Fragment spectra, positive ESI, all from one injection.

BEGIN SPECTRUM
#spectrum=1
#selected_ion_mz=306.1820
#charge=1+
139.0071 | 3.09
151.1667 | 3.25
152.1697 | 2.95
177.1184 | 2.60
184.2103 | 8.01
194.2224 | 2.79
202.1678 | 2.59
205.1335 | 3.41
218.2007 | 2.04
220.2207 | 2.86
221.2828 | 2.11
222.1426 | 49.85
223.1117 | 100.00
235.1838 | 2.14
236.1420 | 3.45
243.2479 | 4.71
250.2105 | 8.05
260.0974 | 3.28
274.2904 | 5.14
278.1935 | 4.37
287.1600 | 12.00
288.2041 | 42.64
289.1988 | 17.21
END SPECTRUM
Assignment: Best ion formula, uncertain: C16H24N3O3+. A better scan would help confirm this. RT 13.3 min.

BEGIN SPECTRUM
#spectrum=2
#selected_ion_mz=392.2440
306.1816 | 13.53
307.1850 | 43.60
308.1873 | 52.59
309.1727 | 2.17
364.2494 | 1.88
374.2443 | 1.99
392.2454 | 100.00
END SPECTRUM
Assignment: Best ion formula, uncertain: C22H34NO5+. A better scan would help confirm this. Estimated probability 0.75. RT 13.3 min.
Peak formulas, by exact mass: 392.2454 precursor; 308.1873 C17H26NO4+ (C5H8O lost)

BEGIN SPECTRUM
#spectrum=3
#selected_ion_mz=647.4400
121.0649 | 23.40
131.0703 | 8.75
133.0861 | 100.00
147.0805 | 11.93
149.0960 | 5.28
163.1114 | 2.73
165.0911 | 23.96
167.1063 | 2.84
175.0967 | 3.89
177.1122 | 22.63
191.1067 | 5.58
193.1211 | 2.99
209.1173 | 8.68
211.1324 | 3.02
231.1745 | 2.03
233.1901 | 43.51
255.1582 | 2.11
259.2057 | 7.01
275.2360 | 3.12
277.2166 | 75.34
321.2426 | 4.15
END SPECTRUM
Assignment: Tentatively Oxtoxynol-10, CC(C)(C)CC(C)(C)c1ccc(OCCOCCOCCOCCOCCOCCOCCOCCOCCOCCO)cc1 or a related isomer (C34H62O11, [M+H]+). Estimated probability 0.51. RT 13.5 min.
Ranked candidates for C34H62O11 [M+H]+: Oxtoxynol-10, CC(C)(C)CC(C)(C)c1ccc(OCCOCCOCCOCCOCCOCCOCCOCCOCCOCCO)cc1 38%; CCCCCCCCc1ccc(OCCOCCOCCOCCOCCOCCOCCOCCOCCOCCO)cc1 10%; CC(C)(C)CC(C)(C)c1ccccc1OCCOCCOCCOCCOCCOCCOCCOCCOCCOCCO 4%; other 48%
Peak formulas, by exact mass: 321.2426 C20H33O3+; 277.2166 C18H29O2+; 259.2057 C18H27O+; 233.1901 C16H25O+; 209.1173 C12H17O3+; 191.1067 C12H15O2+; 177.1122 C8H17O4+; 165.0911 C10H13O2+; 149.0960 C10H13O+; 147.0805 C10H11O+; 133.0861 C6H13O3+; 131.0703 C6H11O3+; 121.0649 C8H9O+

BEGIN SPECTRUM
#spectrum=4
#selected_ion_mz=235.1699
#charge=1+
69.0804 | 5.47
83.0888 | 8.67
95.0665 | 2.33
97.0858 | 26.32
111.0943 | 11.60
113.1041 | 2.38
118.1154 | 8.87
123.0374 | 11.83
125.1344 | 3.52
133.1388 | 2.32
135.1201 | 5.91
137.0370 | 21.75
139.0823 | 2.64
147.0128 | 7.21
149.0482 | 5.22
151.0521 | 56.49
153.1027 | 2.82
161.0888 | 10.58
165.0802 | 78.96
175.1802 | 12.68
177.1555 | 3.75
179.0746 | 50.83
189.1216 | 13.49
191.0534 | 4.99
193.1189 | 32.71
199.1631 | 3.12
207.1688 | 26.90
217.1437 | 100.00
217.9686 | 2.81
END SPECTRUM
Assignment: The ion is C15H23O2+. A better scan would help confirm this. Much of the strong signal is not assigned to this ion. RT 13.7 min.

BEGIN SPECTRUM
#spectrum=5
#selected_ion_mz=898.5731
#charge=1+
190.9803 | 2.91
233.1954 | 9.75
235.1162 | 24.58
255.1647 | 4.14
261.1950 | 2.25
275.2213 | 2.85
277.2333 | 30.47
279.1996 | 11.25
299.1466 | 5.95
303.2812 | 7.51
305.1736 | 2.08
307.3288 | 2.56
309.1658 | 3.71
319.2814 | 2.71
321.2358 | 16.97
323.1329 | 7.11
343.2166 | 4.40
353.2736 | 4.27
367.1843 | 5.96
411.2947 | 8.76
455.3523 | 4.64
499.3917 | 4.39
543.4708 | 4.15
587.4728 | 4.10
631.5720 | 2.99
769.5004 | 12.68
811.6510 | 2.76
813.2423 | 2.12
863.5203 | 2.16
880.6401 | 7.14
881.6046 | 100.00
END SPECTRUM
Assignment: The ion is C44H84NO17+. A better scan would help confirm this. Much of the strong signal is not assigned to this ion. RT 14.1 min.

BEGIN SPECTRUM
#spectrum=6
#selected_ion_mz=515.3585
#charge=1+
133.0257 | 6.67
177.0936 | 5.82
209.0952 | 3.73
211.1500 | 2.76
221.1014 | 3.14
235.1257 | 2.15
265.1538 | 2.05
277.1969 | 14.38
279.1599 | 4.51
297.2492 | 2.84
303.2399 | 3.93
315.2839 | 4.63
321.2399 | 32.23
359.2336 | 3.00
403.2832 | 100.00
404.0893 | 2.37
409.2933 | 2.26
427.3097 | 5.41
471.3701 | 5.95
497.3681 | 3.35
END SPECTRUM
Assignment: [M+H]+ of C28H50O8; best candidate, uncertain: CC(C)(C)CC(C)(C)c1ccc(OCCOCCOCCOCCOCCOCCOCCO)cc1. A better scan would help confirm this. Estimated probability 0.61. RT 14.1 min.
Ranked candidates for C28H50O8 [M+H]+: CC(C)(C)CC(C)(C)c1ccc(OCCOCCOCCOCCOCCOCCOCCO)cc1 61%; CCCCCCCCc1ccc(OCCOCCOCCOCCOCCOCCOCCO)cc1 3%; other 36%
Peak formulas, by exact mass: 471.3701 C27H51O6+ (CO2 lost); 427.3097 C24H43O6+ (C4H8O2 lost); 403.2832 C25H39O4+ (C3H12O4 lost); 279.1599 C16H23O4+; 277.1969 C21H25+

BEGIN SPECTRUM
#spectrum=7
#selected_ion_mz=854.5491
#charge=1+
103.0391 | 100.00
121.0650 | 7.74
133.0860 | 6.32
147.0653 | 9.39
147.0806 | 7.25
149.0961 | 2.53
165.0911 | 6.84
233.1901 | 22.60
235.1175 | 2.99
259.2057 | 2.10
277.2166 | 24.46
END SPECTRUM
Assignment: Tentatively CCCCCCCCc1ccc(OCCOCCOCCOCCOCCOCCOCCOCCOCCOCCOCCOCCOCCOCC(=O)O)cc1 or a related isomer (C42H76O16, [M+NH4]+). Estimated probability 0.51. RT 14.2 min.
Ranked candidates for C42H76O16 [M+NH4]+: CCCCCCCCc1ccc(OCCOCCOCCOCCOCCOCCOCCOCCOCCOCCOCCOCCOCCOCC(=O)O)cc1 30%; CC(C)(C)CC(C)(C)c1ccc(OCCOCCOCCOCCOCCOCCOCCOCCOCCOCCOCCOCCOCCOCC(=O)O)cc1 (in silico) 12%; other 58%
Peak formulas, by exact mass: 277.2166 C18H29O2+; 233.1901 C16H25O+; 165.0911 C10H13O2+; 147.0806 C10H11O+; 147.0653 C6H11O4+; 133.0860 C6H13O3+; 121.0650 C8H9O+; 103.0391 C4H7O3+

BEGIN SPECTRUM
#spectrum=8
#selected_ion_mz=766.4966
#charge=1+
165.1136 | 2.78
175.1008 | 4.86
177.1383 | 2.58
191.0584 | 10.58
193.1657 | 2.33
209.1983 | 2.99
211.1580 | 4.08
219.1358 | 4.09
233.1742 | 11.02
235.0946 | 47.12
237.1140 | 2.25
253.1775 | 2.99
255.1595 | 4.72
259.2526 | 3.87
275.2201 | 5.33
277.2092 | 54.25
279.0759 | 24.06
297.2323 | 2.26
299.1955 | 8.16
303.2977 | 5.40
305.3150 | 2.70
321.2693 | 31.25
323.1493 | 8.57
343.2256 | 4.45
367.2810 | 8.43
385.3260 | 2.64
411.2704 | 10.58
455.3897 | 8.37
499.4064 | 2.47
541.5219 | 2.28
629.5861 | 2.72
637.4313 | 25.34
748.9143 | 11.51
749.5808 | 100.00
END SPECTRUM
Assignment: The ion is C38H72NO14+. A better scan would help confirm this. Much of the strong signal is not assigned to this ion. RT 14.5 min.

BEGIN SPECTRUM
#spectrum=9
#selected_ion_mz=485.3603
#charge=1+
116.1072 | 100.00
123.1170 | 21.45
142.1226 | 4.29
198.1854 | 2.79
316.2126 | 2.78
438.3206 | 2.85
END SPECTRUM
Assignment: Fragments with one fitting formula: 123.1170 C9H15+. Candidate ion formulas, none certain: C26H49N2O6+ (95% of fragment height). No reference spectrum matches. RT 14.7 min.

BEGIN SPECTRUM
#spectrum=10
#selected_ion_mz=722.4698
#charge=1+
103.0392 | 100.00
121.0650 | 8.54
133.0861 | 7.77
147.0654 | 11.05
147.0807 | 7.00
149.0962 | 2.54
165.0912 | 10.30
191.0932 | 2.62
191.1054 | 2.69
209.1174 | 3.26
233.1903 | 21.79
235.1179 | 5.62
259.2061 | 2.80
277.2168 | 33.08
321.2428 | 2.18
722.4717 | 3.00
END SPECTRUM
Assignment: Tentatively CCCCCCCCc1ccc(OCCOCCOCCOCCOCCOCCOCCOCCOCCOCCOCC(=O)O)cc1 or a related isomer (C36H64O13, [M+NH4]+). Estimated probability 0.51. RT 14.8 min.
Ranked candidates for C36H64O13 [M+NH4]+: CC(C)(C)CC(C)(C)c1ccc(OCCOCCOCCOCCOCCOCCOCCOCCOCCOCCOCC(=O)O)cc1 30%; CCCCCCCCc1ccc(OCCOCCOCCOCCOCCOCCOCCOCCOCCOCCOCC(=O)O)cc1 14%; other 56%
Peak formulas, by exact mass: 722.4717 precursor; 277.2168 C18H29O2+; 235.1179 C10H19O6+; 233.1903 C16H25O+; 165.0912 C10H13O2+; 147.0807 C10H11O+; 147.0654 C6H11O4+; 133.0861 C6H13O3+; 121.0650 C8H9O+; 103.0392 C4H7O3+

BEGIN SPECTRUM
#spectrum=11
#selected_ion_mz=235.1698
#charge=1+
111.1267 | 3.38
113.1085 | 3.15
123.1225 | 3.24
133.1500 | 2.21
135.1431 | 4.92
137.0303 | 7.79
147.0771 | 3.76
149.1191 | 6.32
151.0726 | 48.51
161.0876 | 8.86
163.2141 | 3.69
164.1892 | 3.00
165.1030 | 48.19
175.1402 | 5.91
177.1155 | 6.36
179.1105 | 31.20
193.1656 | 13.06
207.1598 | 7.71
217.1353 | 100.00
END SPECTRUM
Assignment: The ion is C15H23O2+. A better scan would help confirm this. Much of the strong signal is not assigned to this ion. RT 14.9 min.

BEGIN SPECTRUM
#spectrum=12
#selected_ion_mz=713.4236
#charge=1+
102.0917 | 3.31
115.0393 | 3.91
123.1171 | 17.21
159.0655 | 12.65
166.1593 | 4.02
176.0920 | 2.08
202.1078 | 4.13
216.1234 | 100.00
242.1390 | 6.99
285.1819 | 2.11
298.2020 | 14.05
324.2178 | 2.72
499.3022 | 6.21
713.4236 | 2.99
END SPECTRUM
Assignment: Best ion formula, uncertain: C36H61N2O12+. Estimated probability 0.67. RT 15.0 min.
Peak formulas, by exact mass: 713.4236 precursor; 499.3022 C25H43N2O8+; 298.2020 C16H28NO4+; 242.1390 C12H20NO4+; 216.1234 C10H18NO4+; 202.1078 C9H16NO4+; 166.1593 C11H20N+; 159.0655 C7H11O4+; 123.1171 C9H15+

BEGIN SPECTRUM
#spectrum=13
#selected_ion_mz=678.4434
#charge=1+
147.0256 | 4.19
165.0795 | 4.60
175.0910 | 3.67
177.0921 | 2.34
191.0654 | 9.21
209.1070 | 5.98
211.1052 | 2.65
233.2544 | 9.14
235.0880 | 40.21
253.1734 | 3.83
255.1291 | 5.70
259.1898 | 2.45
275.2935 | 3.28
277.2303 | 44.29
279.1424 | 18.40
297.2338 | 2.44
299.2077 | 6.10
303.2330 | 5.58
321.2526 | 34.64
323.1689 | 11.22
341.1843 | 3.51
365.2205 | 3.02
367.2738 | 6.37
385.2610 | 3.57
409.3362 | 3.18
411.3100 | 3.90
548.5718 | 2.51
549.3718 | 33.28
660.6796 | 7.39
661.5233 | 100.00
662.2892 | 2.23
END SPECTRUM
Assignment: The ion is C34H64NO12+. A better scan would help confirm this. Much of the strong signal is not assigned to this ion. RT 15.0 min.

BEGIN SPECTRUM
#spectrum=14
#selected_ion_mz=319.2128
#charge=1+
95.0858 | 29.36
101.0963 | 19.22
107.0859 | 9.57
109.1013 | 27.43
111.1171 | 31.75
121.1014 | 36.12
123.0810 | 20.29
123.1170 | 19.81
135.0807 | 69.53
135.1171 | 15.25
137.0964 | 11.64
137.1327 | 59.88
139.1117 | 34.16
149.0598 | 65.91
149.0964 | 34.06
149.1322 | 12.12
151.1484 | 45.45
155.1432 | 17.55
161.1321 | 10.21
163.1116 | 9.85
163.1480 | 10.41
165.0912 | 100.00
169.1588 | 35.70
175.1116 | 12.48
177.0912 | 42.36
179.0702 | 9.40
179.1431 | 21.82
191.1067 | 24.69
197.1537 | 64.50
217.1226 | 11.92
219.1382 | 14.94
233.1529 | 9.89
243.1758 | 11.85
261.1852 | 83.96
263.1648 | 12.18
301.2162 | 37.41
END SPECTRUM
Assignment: Fragments with one fitting formula: 151.1484 C11H19+, 137.1327 C10H17+, 135.1171 C10H15+, 123.1170 C9H15+, 121.1014 C9H13+, 111.1171 C8H15+, 109.1013 C8H13+, 107.0859 C8H11+, 95.0858 C7H11+. Candidate ion formulas, none certain: C17H27N4O2+ (95% of fragment height). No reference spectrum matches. RT 15.0 min.

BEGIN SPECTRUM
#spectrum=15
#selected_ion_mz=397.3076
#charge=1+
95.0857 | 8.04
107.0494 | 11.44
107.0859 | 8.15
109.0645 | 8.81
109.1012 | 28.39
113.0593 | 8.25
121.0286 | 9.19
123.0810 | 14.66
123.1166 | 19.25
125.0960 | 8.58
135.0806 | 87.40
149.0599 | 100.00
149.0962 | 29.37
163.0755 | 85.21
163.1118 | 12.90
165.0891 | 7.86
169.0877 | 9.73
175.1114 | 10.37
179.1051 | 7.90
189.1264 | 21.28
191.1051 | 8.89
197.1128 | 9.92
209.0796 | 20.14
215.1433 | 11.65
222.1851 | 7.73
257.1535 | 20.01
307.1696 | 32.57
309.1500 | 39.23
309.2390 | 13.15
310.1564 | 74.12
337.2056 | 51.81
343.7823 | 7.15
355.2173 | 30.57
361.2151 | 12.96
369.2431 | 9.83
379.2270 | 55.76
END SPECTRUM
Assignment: Fragments with one fitting formula: 109.1012 C8H13+, 107.0859 C8H11+, 95.0857 C7H11+. No confident formula. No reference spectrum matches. RT 15.1 min.

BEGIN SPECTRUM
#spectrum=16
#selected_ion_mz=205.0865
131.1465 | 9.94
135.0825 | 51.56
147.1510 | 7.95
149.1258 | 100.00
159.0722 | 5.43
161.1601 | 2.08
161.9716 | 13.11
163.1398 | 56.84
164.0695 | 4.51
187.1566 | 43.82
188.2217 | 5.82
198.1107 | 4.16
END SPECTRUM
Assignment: The ion is C12H13O3+. A better scan would help confirm this. Much of the strong signal is not assigned to this ion. RT 15.2 min.

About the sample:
Source: Homo sapiens
MS platform: LTQ Orbitrap Velos
Study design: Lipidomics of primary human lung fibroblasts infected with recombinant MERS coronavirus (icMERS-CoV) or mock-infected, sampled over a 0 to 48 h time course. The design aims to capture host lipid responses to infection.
Treatment: mock infection (control)
Time: 24 h
Method: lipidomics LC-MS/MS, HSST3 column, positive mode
Material: primary lung fibroblasts
Project: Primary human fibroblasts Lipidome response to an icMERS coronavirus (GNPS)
